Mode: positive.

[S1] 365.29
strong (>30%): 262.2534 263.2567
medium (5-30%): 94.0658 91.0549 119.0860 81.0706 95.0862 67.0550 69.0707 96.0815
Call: Low-mass fragments fit 119.0860 C9H11+, 96.0815 C6H10N+, 95.0862 C7H11+, 94.0658 C6H8N+, 91.0549 C7H7+, 81.0706 C6H9+, 69.0707 C5H9+, 67.0550 C5H7+. It comes off at 6.7 min.

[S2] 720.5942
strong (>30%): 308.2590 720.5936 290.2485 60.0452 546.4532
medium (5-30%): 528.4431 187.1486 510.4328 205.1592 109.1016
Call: Low-mass fragments fit 109.1016 C8H13+, 60.0452 C2H6NO+. It comes off at 6.7 min.

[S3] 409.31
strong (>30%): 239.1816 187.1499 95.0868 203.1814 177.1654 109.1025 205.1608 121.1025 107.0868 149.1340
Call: Not annotated. It comes off at 6.7 min.

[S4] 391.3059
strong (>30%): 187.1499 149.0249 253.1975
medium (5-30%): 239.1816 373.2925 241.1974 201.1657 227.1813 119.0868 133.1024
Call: Low-mass fragments fit 119.0868 C9H11+. It comes off at 6.7 min.

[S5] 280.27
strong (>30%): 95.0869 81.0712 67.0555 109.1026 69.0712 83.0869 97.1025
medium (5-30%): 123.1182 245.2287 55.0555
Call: Unassigned. It comes off at 6.7 min.

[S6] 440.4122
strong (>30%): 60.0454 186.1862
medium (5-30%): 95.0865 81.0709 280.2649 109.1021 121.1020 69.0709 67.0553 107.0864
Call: Low-mass fragments fit 109.1021 C8H13+, 107.0864 C8H11+, 95.0865 C7H11+, 81.0709 C6H9+, 69.0709 C5H9+, 67.0553 C5H7+, 60.0454 C2H6NO+. It comes off at 6.8 min.

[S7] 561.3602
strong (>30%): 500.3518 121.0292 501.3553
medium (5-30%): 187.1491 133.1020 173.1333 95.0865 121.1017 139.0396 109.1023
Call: Low-mass fragments fit 173.1333 C13H17+, 139.0396 C7H7O3+, 109.1023 C8H13+, 95.0865 C7H11+. It comes off at 6.8 min.

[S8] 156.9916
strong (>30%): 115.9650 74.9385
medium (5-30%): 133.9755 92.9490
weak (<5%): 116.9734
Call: Reads as inorganic or metal-containing ion. Confidence 0.80. It comes off at 6.8 min.

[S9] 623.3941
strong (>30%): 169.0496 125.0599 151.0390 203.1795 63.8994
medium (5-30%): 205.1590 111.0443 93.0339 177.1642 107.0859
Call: Low-mass fragments fit 107.0859 C8H11+, 93.0339 C6H5O+. It comes off at 6.8 min.

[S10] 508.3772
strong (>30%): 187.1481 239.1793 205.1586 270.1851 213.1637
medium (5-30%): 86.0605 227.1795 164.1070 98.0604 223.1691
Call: Low-mass fragments fit 98.0604 C5H8NO+, 86.0605 C4H8NO+. It comes off at 6.8 min.

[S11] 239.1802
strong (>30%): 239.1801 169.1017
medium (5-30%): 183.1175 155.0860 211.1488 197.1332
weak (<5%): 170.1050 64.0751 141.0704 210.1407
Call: Low-mass fragments fit 169.1017 C13H13+, 155.0860 C12H11+. It comes off at 6.8 min.

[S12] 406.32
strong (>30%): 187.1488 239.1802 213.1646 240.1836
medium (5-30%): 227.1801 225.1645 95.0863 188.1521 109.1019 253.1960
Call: Low-mass fragments fit 109.1019 C8H13+, 95.0863 C7H11+. It comes off at 6.9 min.

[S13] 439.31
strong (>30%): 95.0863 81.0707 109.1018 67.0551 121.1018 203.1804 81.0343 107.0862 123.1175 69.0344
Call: Low-mass fragments fit 123.1175 C9H15+, 109.1018 C8H13+, 107.0862 C8H11+, 95.0863 C7H11+, 81.0707 C6H9+, 81.0343 C5H5O+, 69.0344 C4H5O+, 67.0551 C5H7+. It comes off at 6.9 min.

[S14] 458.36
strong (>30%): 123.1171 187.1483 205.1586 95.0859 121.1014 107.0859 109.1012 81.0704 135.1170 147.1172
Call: Low-mass fragments fit 147.1172 C11H15+, 135.1170 C10H15+, 123.1171 C9H15+, 109.1012 C8H13+, 107.0859 C8H11+, 95.0859 C7H11+, 81.0704 C6H9+. It comes off at 6.9 min.

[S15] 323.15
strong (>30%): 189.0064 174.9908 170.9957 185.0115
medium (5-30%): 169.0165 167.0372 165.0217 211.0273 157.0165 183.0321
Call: Likely nickel adduct ion: NiC17H29O2+. Confidence 0.62. It comes off at 7.0 min.

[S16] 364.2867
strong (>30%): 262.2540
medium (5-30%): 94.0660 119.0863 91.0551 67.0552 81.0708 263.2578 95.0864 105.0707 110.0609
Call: Low-mass fragments fit 119.0863 C9H11+, 110.0609 C6H8NO+, 105.0707 C8H9+, 95.0864 C7H11+, 94.0660 C6H8N+, 91.0551 C7H7+, 81.0708 C6H9+, 67.0552 C5H7+. It comes off at 7.1 min.

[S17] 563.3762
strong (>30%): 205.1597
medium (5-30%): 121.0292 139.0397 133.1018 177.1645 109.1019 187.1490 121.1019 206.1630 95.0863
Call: Low-mass fragments fit 139.0397 C7H7O3+, 109.1019 C8H13+, 95.0863 C7H11+. It comes off at 7.1 min.

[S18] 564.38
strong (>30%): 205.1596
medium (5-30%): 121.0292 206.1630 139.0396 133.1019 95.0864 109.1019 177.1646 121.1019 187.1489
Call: Low-mass fragments fit 139.0396 C7H7O3+, 109.1019 C8H13+, 95.0864 C7H11+. It comes off at 7.1 min.

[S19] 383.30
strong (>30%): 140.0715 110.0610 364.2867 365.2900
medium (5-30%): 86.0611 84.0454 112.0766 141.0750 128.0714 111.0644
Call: Low-mass fragments fit 140.0715 C7H10NO2+, 128.0714 C6H10NO2+, 112.0766 C6H10NO+, 110.0610 C6H8NO+, 86.0611 C4H8NO+, 84.0454 C4H6NO+. It comes off at 7.1 min.

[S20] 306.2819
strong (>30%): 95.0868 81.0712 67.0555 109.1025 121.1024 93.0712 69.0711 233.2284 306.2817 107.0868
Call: Unknown. It comes off at 7.1 min.

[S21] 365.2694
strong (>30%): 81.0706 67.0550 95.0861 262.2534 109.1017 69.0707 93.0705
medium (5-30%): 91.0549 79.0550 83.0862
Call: Low-mass fragments fit 109.1017 C8H13+, 95.0861 C7H11+, 93.0705 C7H9+, 91.0549 C7H7+, 83.0862 C6H11+, 81.0706 C6H9+, 79.0550 C6H7+, 69.0707 C5H9+, 67.0550 C5H7+. It comes off at 7.2 min.

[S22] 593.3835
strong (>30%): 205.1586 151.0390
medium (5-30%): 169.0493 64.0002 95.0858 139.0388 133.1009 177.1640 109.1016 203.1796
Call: Low-mass fragments fit 109.1016 C8H13+, 95.0858 C7H11+. It comes off at 7.2 min.

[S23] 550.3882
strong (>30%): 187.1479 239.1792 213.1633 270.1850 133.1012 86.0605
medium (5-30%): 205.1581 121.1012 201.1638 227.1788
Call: Low-mass fragments fit 86.0605 C4H8NO+. It comes off at 7.2 min.

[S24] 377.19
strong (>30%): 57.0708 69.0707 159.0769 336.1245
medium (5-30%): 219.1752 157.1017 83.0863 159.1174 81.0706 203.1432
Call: Low-mass fragments fit 159.1174 C12H15+, 159.0769 C6H11N2O3+, 157.1017 C12H13+, 83.0863 C6H11+, 81.0706 C6H9+, 69.0707 C5H9+, 57.0708 C4H9+. It comes off at 7.3 min.

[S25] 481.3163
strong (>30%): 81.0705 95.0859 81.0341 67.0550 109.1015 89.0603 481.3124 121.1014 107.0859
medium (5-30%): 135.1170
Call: Low-mass fragments fit 135.1170 C10H15+, 109.1015 C8H13+, 107.0859 C8H11+, 95.0859 C7H11+, 89.0603 C4H9O2+, 81.0705 C6H9+, 81.0341 C5H5O+, 67.0550 C5H7+. It comes off at 7.4 min.

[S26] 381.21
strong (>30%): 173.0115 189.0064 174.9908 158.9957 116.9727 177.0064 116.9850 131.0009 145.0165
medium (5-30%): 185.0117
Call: No annotation. It comes off at 7.4 min.

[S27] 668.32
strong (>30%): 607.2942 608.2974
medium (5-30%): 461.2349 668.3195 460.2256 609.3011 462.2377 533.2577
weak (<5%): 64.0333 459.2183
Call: Best ion formula, uncertain: C38H43N4O7+. The selected precursor is its M+1 isotope peak. Confidence 0.62. It comes off at 7.4 min.

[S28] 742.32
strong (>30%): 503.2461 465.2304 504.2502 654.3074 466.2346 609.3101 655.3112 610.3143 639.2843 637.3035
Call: Unknown. It comes off at 7.4 min.

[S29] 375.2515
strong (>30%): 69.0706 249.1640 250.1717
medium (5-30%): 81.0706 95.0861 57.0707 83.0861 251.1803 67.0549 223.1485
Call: Low-mass fragments fit 95.0861 C7H11+, 83.0861 C6H11+, 81.0706 C6H9+, 69.0706 C5H9+, 67.0549 C5H7+, 57.0707 C4H9+. It comes off at 7.5 min.

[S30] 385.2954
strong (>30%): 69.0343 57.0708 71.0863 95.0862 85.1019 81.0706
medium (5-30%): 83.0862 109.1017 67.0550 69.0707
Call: Low-mass fragments fit 109.1017 C8H13+, 95.0862 C7H11+, 85.1019 C6H13+, 83.0862 C6H11+, 81.0706 C6H9+, 71.0863 C5H11+, 69.0707 C5H9+, 69.0343 C4H5O+, 67.0550 C5H7+, 57.0708 C4H9+. It comes off at 7.5 min.

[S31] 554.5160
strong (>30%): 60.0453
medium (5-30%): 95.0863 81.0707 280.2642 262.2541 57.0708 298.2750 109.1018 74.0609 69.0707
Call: Low-mass fragments fit 109.1018 C8H13+, 95.0863 C7H11+, 81.0707 C6H9+, 74.0609 C3H8NO+, 69.0707 C5H9+, 60.0453 C2H6NO+, 57.0708 C4H9+. It comes off at 7.5 min.

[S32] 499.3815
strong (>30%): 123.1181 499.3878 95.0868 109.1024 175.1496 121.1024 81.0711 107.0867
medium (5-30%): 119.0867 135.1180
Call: Low-mass fragments fit 135.1180 C10H15+, 123.1181 C9H15+, 119.0867 C9H11+, 109.1024 C8H13+, 107.0867 C8H11+. It comes off at 7.5 min.

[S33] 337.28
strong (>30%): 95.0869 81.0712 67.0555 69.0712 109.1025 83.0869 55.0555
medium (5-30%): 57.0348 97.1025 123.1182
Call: No confident match or formula. It comes off at 7.5 min.

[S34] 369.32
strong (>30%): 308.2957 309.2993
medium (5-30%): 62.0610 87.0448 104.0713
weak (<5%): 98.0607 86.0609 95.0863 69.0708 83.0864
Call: Best ion formula, uncertain: C22H42NO3+. The selected precursor is its M+1 isotope peak. Confidence 0.52. It comes off at 7.5 min.

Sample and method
Sample origin: Euphorbiaceae
Acquired on: Q-Exactive Plus
Preparation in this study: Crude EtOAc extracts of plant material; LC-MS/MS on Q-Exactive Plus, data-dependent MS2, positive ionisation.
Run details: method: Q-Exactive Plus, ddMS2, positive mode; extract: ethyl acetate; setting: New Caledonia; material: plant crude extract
Title: New Caledonian Euphorbiaceae part2
